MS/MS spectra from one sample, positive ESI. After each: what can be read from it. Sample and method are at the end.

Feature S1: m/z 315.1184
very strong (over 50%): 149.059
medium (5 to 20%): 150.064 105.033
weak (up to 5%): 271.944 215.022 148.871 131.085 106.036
Ranked ion formulas (unconfirmed): C13H19N2O7+, score 0.52. The first would be C13H18N2O7 as [M+H]+. Assuming C13H19N2O7+: fragments: 149.059 C9H9O2+, 105.033 C7H5O+. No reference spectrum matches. RT = 163 s

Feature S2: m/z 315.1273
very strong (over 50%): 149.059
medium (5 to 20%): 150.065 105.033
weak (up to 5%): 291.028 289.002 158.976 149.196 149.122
Ranked ion formulas (unconfirmed): C11H23O10+, score 0.21. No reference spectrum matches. RT = 127 s

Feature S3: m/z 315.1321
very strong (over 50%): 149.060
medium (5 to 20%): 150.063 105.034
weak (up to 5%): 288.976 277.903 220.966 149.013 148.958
Ranked ion formulas (unconfirmed): C17H19N2O4+, score 0.22. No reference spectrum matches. RT = 69 s

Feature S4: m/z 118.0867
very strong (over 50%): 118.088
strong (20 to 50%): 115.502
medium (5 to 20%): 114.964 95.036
Ion formula probably C5H12NO2+. A better scan would help confirm this. RT = 34 s

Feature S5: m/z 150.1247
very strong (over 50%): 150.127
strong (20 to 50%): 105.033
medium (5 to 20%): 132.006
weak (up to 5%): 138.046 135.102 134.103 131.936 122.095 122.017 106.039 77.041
Ion formula probably C10H16N+. RT = 168 s

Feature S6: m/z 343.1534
very strong (over 50%): 163.074 [C10H11O2+]
strong (20 to 50%): 164.079 105.034 [C7H5O+]
medium (5 to 20%): 341.042 251.048 215.022
weak (up to 5%): 326.078 308.879 303.180 278.821 257.059 244.880 241.080 206.885 149.057 113.022
[M+H]+ of C20H22O5; probably Di(propylene glycol) dibenzoate, CC(COCC(C)OC(=O)c1ccccc1)OC(=O)c1ccccc1 or a near isomer. A better scan would help confirm this. Confidence 0.72. RT = 44 s.
Candidates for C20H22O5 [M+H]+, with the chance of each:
Di(propylene glycol) dibenzoate, CC(COCC(C)OC(=O)c1ccccc1)OC(=O)c1ccccc1 (0.40)
2-(2-benzoyloxypropoxy)propyl benzoate, CC(COC(=O)c1ccccc1)OCC(C)OC(=O)c1ccccc1 (0.09)
3-(3-benzoyloxypropoxy)propyl benzoate, O=C(OCCCOCCCOC(=O)c1ccccc1)c1ccccc1 (0.08)
2-(1-benzoyloxypropan-2-yloxy)propyl benzoate, CC(COC(=O)c1ccccc1)OC(C)COC(=O)c1ccccc1 (0.07)
not listed (0.36)

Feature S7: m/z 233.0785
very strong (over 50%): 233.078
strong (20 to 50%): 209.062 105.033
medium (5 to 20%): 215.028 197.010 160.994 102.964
Composition C11H14NaO4+; not identified further. Another ion of the same compound would help confirm this. RT = 137 s

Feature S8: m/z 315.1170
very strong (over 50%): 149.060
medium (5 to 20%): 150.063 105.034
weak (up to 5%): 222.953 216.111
Ranked ion formulas (unconfirmed): C13H19N2O7+, score 0.09. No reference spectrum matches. RT = 73 s

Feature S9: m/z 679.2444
very strong (over 50%): 365.137 337.101
medium (5 to 20%): 367.151 366.138 338.107
weak (up to 5%): 569.977 561.525 554.911 550.339 542.807 521.977 507.558 497.344 478.483 472.040 467.069 445.793 365.077 365.043 335.924 317.173 85.010 [C4H5S+]
Ion formula probably C35H35N8O5S+. A better scan would help confirm this. Confidence 0.71. RT = 121 s.
Candidates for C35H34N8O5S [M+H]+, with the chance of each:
[C-]#[N+]C(=Cc1cc2c(s1)-c1ccc(N(C)CCOC(=O)NCc3ccc(COc4nc(N)nc5nc[nH]c45)cc3)cc1C2(C)C)C(=O)OC (0.19)
COC(=O)C(C#N)=Cc1cc2c(s1)-c1ccc(N(C)CCOC(=O)NCc3ccc(COc4nc(N)nc5nc[nH]c45)cc3)cc1C2(C)C (0.10)
not listed (0.71)

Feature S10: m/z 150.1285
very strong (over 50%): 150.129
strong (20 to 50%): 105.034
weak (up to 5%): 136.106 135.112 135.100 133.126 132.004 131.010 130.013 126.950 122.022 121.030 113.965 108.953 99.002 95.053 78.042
Ion formula probably C10H16N+. A better scan would help confirm this. RT = 124 s

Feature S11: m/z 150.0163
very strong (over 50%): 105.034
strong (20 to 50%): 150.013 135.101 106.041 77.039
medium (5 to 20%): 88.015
Formula: undetermined. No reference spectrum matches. RT = 56 s

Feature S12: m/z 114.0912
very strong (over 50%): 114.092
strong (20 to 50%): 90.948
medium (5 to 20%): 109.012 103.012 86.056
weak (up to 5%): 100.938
Ion formula probably C6H12NO+. RT = 61 s

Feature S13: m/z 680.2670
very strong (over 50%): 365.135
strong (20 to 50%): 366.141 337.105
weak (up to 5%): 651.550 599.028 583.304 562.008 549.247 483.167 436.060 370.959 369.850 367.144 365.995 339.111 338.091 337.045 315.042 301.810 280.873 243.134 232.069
Formula: undetermined. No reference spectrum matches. RT = 175 s

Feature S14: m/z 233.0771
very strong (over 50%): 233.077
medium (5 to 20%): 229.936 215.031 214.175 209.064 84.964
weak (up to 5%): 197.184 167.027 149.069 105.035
Ion formula probably C11H14NaO4+. Another ion of the same compound would help confirm this. RT = 191 s

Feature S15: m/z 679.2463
very strong (over 50%): 365.137 337.105
strong (20 to 50%): 366.140
medium (5 to 20%): 677.029 367.143 338.110
weak (up to 5%): 591.095 590.778 561.098 550.440 536.528 534.450 526.940 522.055 516.913 441.182 431.137 388.933 364.997 349.324 285.876 106.040 [C5H4N3+]
Ion formula probably C35H35N8O5S+. A better scan would help confirm this. Confidence 0.69. RT = 169 s.
Candidates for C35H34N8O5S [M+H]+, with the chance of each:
[C-]#[N+]C(=Cc1cc2c(s1)-c1ccc(N(C)CCOC(=O)NCc3ccc(COc4nc(N)nc5nc[nH]c45)cc3)cc1C2(C)C)C(=O)OC (0.13)
COC(=O)C(C#N)=Cc1cc2c(s1)-c1ccc(N(C)CCOC(=O)NCc3ccc(COc4nc(N)nc5nc[nH]c45)cc3)cc1C2(C)C (0.07)
not listed (0.80)

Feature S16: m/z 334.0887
very strong (over 50%): 149.059 [C9H9O2+]
medium (5 to 20%): 177.005 150.062 105.033 [C7H5O+]
weak (up to 5%): 320.203 315.197 315.110 292.971 292.224 290.885 260.944 250.927 233.737 211.018 197.073 195.121 194.083 176.899 172.954 151.066 149.032 77.042
Ion formula probably C14H17NNaO7+. Another ion of the same compound would help confirm this. Confidence 0.62. RT = 113 s

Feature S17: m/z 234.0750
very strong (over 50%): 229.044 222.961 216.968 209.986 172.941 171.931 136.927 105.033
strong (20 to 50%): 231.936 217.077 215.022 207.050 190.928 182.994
Ion formula probably C10H13NNaO4+. Another ion of the same compound would help confirm this. RT = 64 s

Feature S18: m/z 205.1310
very strong (over 50%): 205.132 [C10H18N2NaO+ precursor]
medium (5 to 20%): 178.121 [C9H17NNaO+ loss of HCN]
weak (up to 5%): 196.124 194.047 179.123 162.008 148.091 144.979 137.891 135.102 105.036 93.068
Composition C10H18N2NaO+; not identified further. A better scan would help confirm this. Confidence 0.92. RT = 185 s

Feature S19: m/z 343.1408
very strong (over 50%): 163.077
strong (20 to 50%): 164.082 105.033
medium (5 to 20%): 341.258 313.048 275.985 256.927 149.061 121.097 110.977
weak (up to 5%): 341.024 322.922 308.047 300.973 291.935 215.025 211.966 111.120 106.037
Losses from the precursor: C6H12O6 to 163.077. Low-mass fragments fit 121.097 C4H13N2O2+. Formula: undetermined. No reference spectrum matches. RT = 83 s

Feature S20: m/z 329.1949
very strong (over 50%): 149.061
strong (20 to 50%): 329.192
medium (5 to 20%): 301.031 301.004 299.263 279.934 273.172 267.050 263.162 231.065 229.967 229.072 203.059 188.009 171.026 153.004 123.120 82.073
Ion formula probably C17H29O6+. Another ion of the same compound would help confirm this. RT = 191 s

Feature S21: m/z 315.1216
very strong (over 50%): 149.059 [C9H9O2+]
medium (5 to 20%): 150.062 105.033 [C7H5O+]
weak (up to 5%): 296.888 290.951 216.076 150.029 149.176 148.829 82.975
[M+H]+ of C18H18O5; best candidate, uncertain: Diethylene glycol dibenzoate, O=C(OCCOCCOC(=O)c1ccccc1)c1ccccc1. Confidence 0.62. RT = 150 s.
Candidates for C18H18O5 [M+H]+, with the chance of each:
Diethylene glycol dibenzoate, O=C(OCCOCCOC(=O)c1ccccc1)c1ccccc1 (0.62)
not listed (0.38)

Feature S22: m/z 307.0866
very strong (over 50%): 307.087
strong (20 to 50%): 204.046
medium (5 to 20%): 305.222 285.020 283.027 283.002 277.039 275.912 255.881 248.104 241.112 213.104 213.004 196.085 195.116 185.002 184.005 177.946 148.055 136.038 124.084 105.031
Ion formula probably C13H15N4O3S+. A better scan would help confirm this. RT = 130 s

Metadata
Mass spectrometer: maXis
Sample metadata: run type: pooled QC
Project: Danone fermentation study
